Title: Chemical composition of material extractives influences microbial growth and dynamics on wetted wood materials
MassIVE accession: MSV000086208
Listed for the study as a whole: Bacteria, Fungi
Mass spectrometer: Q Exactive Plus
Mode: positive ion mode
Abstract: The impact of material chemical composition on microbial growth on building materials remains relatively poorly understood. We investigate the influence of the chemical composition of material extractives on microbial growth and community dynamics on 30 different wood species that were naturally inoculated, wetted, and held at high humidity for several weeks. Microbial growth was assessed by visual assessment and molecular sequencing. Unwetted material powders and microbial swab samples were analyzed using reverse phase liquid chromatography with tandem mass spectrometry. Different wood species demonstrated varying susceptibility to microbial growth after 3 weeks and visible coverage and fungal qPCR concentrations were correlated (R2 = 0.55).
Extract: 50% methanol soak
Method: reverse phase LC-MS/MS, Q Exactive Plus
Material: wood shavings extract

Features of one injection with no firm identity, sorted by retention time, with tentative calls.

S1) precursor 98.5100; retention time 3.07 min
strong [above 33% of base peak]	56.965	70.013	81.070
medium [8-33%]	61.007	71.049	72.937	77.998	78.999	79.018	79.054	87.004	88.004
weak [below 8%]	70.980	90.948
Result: No confident match or formula.

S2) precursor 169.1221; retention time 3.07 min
strong [above 33% of base peak]	93.070 [C7H9+]	107.085 [C8H11+]	123.117 [C9H15+]	128.951	133.101 [C10H13+]
medium [8-33%]	81.070 [C6H9+]	95.085 [C7H11+]	96.961	105.069 [C8H9+]	107.960	109.101 [C8H13+]	141.054	151.039	151.111 [C10H15O+]
Result: Likely formula C10H16O2 ([M+H]+, ion C10H17O2+).

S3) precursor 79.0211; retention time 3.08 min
strong [above 33% of base peak]	63.998	79.021 [C2H7OS+ (precursor)]
medium [8-33%]	61.011 [C2H5S+]
weak [below 8%]	56.965	62.019	62.990
Result: Likely Dimethyl sulfoxide, C[S+](C)[O-] or a close isomer (C2H6OS, [M+H]+).
Chance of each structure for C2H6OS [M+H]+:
- Dimethyl sulfoxide, C[S+](C)[O-], p=0.45
- none of these, p=0.55

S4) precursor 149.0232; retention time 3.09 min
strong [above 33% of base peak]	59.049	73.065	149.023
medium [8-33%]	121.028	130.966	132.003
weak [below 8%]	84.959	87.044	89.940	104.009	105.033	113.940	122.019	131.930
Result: Best ion formula, uncertain: C8H5O3+. This scan alone may not settle the call.

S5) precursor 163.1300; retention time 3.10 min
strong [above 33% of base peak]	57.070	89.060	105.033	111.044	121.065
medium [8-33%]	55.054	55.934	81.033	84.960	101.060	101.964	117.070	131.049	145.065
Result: Low-mass fragments fit 89.060 C4H9O2+.

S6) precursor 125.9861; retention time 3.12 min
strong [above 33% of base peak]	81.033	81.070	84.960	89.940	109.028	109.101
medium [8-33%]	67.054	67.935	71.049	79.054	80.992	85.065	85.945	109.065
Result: Unknown.

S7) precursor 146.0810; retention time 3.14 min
strong [above 33% of base peak]	100.076 [C5H10NO+]	101.060 [C5H9O2+]	146.081 [C6H12NO3+ (precursor)]
medium [8-33%]	55.054 [C4H7+]	68.997 [C3HO2+]	82.065 [C5H8N+]	83.049 [C5H7O+]	96.961	101.023 [C4H5O3+]	105.954	111.044 [C6H7O2+]	124.015	128.951	129.018
Result: Likely formula C6H11NO3 ([M+H]+, ion C6H12NO3+).

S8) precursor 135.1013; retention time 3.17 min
strong [above 33% of base peak]	73.065 [C4H9O+ from *CCOCC]
medium [8-33%]	89.060 [C4H9O2+]
weak [below 8%]	74.068	75.026	118.032
Result: Likely 2-(2-Ethoxyethoxy)ethanol, CCOCCOCCO (C6H14O3, [M+H]+).
Chance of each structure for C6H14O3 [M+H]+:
- 2-(2-Ethoxyethoxy)ethanol, CCOCCOCCO, p=0.80
- none of these, p=0.20

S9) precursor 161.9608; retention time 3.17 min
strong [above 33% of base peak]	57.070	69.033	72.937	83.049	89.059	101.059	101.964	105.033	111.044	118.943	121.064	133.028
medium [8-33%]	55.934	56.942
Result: Unknown.

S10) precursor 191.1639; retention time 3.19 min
strong [above 33% of base peak]	59.049 [C3H7O+]
medium [8-33%]	57.070 [C4H9+]	101.060 [C5H9O2+]	105.963	149.952
weak [below 8%]	73.064 [C4H9O+]	113.940	125.964	131.930	136.921	149.023	154.932	154.967	174.055
Result: Likely formula C10H22O3 ([M+H]+, ion C10H23O3+).
Chance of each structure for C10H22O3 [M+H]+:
- 1-(1-butoxypropan-2-yloxy)propan-2-ol, CCCCOCC(C)OCC(C)O, p=0.18
- 2-(2-butoxypropoxy)propan-1-ol, CCCCOC(C)COC(C)CO, p=0.05
- none of these, p=0.77

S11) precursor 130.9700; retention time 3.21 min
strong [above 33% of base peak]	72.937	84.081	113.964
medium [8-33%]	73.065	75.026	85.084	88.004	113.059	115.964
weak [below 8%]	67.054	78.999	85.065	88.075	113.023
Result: No confident match or formula.

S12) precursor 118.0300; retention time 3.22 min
strong [above 33% of base peak]	75.026 [C3H7S+]
medium [8-33%]	59.049 [C3H7O+]	76.025	77.023	89.059	91.054
weak [below 8%]	58.065 [C3H8N+]	72.044	72.937	76.029	77.005 [C2H5OS+]	89.042	92.052	93.037
Result: Best ion formula, uncertain: C4H8NOS+.

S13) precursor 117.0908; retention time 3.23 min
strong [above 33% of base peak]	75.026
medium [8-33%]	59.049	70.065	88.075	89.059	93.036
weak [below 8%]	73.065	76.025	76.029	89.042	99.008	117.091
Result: The ion is C6H13O2+. This scan alone may not settle the call. Some main peaks are unassigned, so the spectrum may be mixed.

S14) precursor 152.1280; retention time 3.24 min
strong [above 33% of base peak]	73.065 [C4H9O+]	89.060 [C4H9O2+]	135.101 [C6H15O3+]
medium [8-33%]	117.091 [C6H13O2+]
weak [below 8%]	59.049 [C3H7O+]	74.068	93.033	93.070	95.049	107.085	111.044	111.969	125.060	136.106
Result: [M+NH4]+ of C6H14O3; best candidate, uncertain: 2-(2-Ethoxyethoxy)ethanol, CCOCCOCCO.
Chance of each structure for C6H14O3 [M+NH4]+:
- 2-(2-Ethoxyethoxy)ethanol, CCOCCOCCO, p=0.50
- none of these, p=0.50

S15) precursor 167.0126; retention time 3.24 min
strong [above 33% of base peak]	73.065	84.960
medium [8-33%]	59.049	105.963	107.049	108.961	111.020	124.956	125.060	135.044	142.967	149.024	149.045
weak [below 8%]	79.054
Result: Low-mass fragments fit 59.049 C3H7O+.
